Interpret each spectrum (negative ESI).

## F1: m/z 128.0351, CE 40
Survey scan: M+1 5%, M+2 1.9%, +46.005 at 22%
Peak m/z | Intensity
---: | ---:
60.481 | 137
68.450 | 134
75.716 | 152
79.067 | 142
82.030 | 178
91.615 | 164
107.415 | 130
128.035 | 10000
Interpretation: The ion is C5H6NO3-. Retention time: 15.8 min.

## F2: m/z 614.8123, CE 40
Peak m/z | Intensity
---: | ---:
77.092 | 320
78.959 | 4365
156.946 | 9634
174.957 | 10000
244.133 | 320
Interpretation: Likely inorganic or metal-containing ion. Confidence 0.80. Retention time: 15.8 min.

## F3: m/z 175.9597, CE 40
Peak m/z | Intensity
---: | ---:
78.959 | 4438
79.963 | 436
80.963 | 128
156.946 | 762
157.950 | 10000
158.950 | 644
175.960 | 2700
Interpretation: The ion is CH5O6P2-. What was isolated is the M+1 isotope of that ion. Retention time: 15.6 min.

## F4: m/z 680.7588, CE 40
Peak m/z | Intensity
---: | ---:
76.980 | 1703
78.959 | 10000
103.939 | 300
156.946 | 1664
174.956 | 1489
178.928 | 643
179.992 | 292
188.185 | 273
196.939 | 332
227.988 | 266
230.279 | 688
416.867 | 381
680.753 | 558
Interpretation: Likely inorganic or metal-containing ion. Confidence 0.65. Retention time: 15.8 min.

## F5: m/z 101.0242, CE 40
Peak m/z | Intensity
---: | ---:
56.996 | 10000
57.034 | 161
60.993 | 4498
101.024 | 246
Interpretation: The ion is C4H5O3-. The spectrum may be mixed. Retention time: 15.8 min.

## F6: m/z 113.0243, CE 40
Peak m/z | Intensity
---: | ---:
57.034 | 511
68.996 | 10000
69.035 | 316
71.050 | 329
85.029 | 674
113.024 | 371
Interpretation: Ion C5H5O3-, likely [M-H]- of C5H6O3; structure open. Some main peaks are unassigned, so the spectrum may be mixed. The spectrum may be mixed. Retention time: 15.7 min.

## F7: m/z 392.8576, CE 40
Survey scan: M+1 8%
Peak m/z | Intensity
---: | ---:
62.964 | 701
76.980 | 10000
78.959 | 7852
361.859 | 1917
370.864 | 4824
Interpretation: Likely inorganic or metal-containing ion. Confidence 0.80. Retention time: 15.8 min.

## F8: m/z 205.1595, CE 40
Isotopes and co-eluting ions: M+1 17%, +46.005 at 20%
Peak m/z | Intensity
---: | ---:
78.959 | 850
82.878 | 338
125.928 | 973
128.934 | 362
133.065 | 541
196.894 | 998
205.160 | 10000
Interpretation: Ion C14H21O-, likely [M-H]- of C14H22O; structure open. Retention time: 15.7 min.

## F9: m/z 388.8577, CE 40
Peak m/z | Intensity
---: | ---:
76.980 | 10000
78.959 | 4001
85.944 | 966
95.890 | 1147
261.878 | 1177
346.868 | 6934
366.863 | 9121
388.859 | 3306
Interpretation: Likely inorganic or metal-containing ion. Confidence 0.80. Retention time: 15.8 min.

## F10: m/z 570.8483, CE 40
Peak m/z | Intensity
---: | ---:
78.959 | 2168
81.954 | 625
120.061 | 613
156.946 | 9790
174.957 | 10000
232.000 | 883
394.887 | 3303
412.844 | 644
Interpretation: Likely inorganic or metal-containing ion. Confidence 0.80. Retention time: 15.7 min.

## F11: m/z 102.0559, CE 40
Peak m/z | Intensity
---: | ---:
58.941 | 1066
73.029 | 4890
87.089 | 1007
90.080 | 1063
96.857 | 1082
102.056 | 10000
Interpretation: Formula candidates: C4H8NO2- 0.08. Retention time: 15.6 min.

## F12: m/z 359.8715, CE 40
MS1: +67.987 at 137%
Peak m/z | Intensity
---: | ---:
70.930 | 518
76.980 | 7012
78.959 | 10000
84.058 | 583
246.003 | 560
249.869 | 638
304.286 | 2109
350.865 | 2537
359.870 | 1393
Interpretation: Likely inorganic or metal-containing ion. Confidence 0.80. Retention time: 15.8 min.

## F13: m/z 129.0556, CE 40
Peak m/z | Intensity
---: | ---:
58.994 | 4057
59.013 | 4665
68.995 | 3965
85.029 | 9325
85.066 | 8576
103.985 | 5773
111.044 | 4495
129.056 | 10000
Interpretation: The ion is C6H9O3-. This scan alone may not settle the call. Confidence 0.98. The spectrum may be mixed. Retention time: 15.6 min.
Peaks:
59.013 = C2H3O2- (C4H6O lost)
85.029 = C4H5O2- (C2H4O lost)
85.066 = C5H9O- (CO2 lost)
111.044 = C6H7O2- (H2O lost)
129.056 = C6H9O3- precursor

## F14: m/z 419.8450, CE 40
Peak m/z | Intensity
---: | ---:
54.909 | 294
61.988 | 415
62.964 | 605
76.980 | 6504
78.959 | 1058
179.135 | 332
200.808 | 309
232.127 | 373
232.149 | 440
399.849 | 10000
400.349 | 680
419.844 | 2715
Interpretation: Likely inorganic or metal-containing ion. Confidence 0.65. Retention time: 15.8 min.

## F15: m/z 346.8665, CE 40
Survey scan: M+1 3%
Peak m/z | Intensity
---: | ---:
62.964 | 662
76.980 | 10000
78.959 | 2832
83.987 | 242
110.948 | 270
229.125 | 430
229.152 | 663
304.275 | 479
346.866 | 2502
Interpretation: Likely inorganic or metal-containing ion. Confidence 0.80. Retention time: 15.8 min.

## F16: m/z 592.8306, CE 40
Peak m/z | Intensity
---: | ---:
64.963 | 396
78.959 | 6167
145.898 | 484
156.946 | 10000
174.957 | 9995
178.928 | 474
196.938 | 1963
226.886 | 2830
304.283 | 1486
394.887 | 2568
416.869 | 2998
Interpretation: Likely inorganic or metal-containing ion. Confidence 0.80. Retention time: 15.7 min.

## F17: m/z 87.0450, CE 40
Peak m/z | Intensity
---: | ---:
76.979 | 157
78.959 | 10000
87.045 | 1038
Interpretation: Ion formula probably C4H7O2-. Some main peaks are unassigned, so the spectrum may be mixed. The spectrum may be mixed. Retention time: 15.8 min.

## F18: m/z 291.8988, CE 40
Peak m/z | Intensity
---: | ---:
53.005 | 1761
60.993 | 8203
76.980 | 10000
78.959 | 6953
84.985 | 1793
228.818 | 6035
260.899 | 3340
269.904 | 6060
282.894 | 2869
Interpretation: Likely inorganic or metal-containing ion. Confidence 0.65. Retention time: 15.8 min.

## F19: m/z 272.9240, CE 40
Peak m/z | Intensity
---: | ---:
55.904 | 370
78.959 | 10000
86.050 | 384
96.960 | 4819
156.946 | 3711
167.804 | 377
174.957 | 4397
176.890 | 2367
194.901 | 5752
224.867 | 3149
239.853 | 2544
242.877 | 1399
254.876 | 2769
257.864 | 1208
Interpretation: Likely inorganic or metal-containing ion. Confidence 0.80. The spectrum may be mixed. Retention time: 15.6 min.

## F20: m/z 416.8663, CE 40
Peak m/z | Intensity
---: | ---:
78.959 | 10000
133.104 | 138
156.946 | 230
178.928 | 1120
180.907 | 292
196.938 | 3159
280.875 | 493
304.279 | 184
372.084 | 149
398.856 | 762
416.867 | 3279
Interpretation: Likely inorganic or metal-containing ion. Confidence 0.80. Retention time: 15.7 min.

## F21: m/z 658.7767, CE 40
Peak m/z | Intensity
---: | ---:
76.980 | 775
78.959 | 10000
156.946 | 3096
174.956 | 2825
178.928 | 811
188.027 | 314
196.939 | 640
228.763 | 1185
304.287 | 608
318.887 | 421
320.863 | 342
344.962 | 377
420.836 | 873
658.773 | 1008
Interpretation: Likely inorganic or metal-containing ion. Confidence 0.80. Retention time: 15.8 min.

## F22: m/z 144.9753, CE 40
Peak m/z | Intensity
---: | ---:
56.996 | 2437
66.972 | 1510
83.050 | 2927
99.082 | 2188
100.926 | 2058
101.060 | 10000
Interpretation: Unassigned. Retention time: 15.7 min.

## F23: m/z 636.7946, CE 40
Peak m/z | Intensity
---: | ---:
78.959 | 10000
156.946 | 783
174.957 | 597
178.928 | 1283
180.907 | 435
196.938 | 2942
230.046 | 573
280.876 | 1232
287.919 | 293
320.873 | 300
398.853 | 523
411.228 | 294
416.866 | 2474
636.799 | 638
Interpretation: Likely inorganic or metal-containing ion. Confidence 0.80. Retention time: 15.8 min.

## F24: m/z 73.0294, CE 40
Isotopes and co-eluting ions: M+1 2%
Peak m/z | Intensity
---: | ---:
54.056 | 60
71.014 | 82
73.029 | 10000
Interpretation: The ion is C3H5O2-. May be an in-source fragment. Retention time: 15.7 min.

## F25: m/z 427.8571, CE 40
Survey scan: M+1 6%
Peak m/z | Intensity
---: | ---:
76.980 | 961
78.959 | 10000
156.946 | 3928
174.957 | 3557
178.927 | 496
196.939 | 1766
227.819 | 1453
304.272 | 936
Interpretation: Likely inorganic or metal-containing ion. Confidence 0.80. Retention time: 15.8 min.

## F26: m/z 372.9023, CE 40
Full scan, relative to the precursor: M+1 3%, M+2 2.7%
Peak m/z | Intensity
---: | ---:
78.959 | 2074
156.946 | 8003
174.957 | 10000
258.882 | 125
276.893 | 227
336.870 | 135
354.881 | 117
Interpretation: Likely inorganic or metal-containing ion. Confidence 0.80. Retention time: 15.7 min.

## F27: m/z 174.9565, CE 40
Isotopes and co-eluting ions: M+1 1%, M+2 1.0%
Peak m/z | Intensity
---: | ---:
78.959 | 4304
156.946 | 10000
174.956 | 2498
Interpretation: Likely Medronic acid, O=P(O)(O)CP(=O)(O)O (CH6O6P2, [M-H]-). Confidence 0.81. Retention time: 15.8 min.
Peaks:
78.959 = O3P- metaphosphate
156.946 = CH3O5P2- (H2O lost)
174.956 = CH5O6P2- precursor
Possible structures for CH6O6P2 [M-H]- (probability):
Medronic acid, O=P(O)(O)CP(=O)(O)O (0.81)
other (0.19)

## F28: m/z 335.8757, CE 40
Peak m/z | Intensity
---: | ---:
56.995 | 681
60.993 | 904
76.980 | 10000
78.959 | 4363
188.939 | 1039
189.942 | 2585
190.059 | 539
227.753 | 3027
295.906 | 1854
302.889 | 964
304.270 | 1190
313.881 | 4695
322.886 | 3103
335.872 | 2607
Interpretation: Likely inorganic or metal-containing ion. Confidence 0.80. Retention time: 15.8 min.

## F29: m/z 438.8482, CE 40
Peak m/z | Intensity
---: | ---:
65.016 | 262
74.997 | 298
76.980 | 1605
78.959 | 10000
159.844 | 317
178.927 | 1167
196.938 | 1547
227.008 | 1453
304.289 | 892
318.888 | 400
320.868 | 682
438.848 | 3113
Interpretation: Likely inorganic or metal-containing ion. Confidence 0.80. Retention time: 15.7 min.

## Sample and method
Acquired on: Thermo Q Exactive HF-X Orbitrap
Sample: run type: pooled QC; method: data-dependent MS/MS, negative mode; chromatography: HILIC; SeQuant ZIC- pHILIC (150 x 2.1mm,5um); material: Brain
Study: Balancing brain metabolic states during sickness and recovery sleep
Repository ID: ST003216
